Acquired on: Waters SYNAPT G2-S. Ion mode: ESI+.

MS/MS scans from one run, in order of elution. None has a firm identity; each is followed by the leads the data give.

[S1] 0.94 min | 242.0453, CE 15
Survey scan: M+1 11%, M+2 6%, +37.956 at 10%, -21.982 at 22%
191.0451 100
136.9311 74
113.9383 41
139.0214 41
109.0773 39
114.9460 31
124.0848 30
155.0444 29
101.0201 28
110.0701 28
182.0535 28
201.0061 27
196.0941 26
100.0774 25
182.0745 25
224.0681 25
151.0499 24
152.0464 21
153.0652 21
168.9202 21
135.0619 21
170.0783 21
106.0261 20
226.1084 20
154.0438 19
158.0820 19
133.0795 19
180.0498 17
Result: Small ions: 109.0773 C6H9N2+.

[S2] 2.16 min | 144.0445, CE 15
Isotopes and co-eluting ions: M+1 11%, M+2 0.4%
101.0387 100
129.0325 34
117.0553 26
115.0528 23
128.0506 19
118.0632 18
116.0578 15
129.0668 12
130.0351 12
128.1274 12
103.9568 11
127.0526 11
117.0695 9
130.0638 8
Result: Composition C9H6NO+; not identified further. Another ion of the same compound would help confirm this.

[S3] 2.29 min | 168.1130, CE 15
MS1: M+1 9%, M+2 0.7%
153.0895 100
138.0654 82 C6H8N3O+ loss of C2H6
168.1140 31 C8H14N3O+ precursor
126.0931 14
140.1150 13
111.0545 10 C5H7N2O+ loss of C3H7N
115.0553 10
126.0676 10 C5H8N3O+ loss of C3H6
109.0517 8
152.0834 8 C7H10N3O+ loss of CH4
168.1093 7
136.0678 7
141.0559 6
129.0586 6
110.0717 6 C5H8N3+ loss of C3H6O
156.0886 6
139.0739 5
131.0501 5
121.0266 5
112.9574 5
143.0730 5
141.0677 4
125.0932 4
127.0964 4
154.0607 3
113.0572 3
121.0428 3
135.0080 3
Result: Likely formula C8H13N3O ([M+H]+, ion C8H14N3O+).

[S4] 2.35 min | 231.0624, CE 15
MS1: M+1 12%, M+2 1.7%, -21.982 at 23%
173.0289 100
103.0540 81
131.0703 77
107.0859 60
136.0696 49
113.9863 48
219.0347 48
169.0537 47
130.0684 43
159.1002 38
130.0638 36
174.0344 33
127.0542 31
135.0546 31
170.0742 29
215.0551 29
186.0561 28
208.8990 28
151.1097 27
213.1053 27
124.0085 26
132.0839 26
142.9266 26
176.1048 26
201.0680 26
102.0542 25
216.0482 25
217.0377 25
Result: Tentative composition C11H12NaO4+. Another ion of the same compound would help confirm this. Much of the strong signal is not assigned to this ion.

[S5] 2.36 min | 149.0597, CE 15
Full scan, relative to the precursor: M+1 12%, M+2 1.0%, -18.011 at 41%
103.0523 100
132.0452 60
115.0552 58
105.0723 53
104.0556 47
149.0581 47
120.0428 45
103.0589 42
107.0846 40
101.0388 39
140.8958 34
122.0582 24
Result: Tentative composition C9H9O2+. May be an in-source fragment.

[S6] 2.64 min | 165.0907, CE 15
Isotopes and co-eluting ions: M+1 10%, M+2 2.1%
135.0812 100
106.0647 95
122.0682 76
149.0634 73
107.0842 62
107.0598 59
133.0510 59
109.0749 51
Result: Tentative composition C10H13O2+. Much of the strong signal is not assigned to this ion.

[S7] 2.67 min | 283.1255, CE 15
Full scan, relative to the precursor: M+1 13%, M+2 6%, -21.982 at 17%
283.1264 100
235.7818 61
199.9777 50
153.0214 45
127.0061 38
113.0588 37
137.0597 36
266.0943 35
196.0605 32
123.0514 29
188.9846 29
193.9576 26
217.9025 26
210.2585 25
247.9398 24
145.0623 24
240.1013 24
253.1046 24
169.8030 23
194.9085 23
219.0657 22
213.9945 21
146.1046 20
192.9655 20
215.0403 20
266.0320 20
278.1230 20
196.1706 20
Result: Tentative composition C11H20N2NaO5+. Another ion of the same compound would help confirm this. Much of the strong signal is not assigned to this ion.

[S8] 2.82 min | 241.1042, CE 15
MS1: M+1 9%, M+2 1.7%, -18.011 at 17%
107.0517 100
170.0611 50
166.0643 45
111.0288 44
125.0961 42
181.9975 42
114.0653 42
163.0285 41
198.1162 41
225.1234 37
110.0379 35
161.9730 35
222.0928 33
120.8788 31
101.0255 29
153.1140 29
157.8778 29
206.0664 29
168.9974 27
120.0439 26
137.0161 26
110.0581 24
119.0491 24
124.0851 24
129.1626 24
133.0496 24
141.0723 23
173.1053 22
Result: Losses from the precursor: H2O + NH3 to 206.0664. Small ions: 114.0653 C4H8N3O+.

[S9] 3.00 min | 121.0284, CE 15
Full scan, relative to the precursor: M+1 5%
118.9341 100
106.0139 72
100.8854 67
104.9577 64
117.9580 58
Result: Tentative composition C7H5O2+. May be an in-source fragment. Much of the strong signal is not assigned to this ion.

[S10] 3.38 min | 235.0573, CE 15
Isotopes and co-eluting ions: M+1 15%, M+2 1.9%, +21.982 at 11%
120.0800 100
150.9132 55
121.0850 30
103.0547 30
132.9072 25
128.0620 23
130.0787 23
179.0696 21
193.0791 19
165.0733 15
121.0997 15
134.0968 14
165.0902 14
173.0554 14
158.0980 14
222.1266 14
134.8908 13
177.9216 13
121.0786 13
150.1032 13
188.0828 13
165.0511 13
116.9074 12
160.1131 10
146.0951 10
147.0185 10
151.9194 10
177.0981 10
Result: Small ions: 103.0547 C8H7+.

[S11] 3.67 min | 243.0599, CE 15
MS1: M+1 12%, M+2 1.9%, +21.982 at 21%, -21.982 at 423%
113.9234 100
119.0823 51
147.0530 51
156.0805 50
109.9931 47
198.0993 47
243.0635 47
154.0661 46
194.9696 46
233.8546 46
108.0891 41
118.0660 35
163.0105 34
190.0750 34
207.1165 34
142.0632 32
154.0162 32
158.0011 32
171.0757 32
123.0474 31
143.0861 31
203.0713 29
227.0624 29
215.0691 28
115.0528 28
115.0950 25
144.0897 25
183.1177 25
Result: Small ions: 143.0861 C11H11+, 118.0660 C8H8N+.

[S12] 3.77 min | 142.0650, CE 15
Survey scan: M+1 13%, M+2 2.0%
115.0548 100 C9H7+ loss of HCN
116.0589 13
140.0491 11
142.0674 10
116.0515 10
116.0470 8
118.0668 8
117.0690 7
114.0470 6
103.0701 4
114.0426 3
113.0371 3
Result: Composition C10H8N+; not identified further. This scan alone may not settle the call.

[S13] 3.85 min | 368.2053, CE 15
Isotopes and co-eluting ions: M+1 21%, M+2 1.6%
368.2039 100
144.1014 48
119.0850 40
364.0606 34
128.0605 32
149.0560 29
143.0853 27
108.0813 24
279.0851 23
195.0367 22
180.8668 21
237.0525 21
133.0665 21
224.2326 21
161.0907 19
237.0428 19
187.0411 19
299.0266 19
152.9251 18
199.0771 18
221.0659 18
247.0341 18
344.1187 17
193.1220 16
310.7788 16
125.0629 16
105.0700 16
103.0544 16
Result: Small ions: 108.0813 C7H10N+, 105.0700 C8H9+, 103.0544 C8H7+.

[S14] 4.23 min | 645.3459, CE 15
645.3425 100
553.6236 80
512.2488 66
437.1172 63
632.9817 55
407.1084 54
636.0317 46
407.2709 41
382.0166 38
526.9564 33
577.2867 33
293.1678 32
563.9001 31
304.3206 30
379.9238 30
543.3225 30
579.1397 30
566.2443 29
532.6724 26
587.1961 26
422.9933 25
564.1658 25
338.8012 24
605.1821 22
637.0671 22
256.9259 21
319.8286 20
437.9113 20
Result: Losses from the precursor: C5H8 to 577.2867. The spectrum may be mixed.

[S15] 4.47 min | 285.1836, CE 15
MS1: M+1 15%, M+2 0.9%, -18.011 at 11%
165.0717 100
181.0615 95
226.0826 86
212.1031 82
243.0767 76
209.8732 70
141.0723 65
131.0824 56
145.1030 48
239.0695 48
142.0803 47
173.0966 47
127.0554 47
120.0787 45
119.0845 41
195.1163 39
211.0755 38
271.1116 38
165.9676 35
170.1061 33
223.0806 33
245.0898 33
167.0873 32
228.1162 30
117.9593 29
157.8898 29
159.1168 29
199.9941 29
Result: Tentative composition C19H25O2+. Another ion of the same compound would help confirm this. Much of the strong signal is not assigned to this ion.
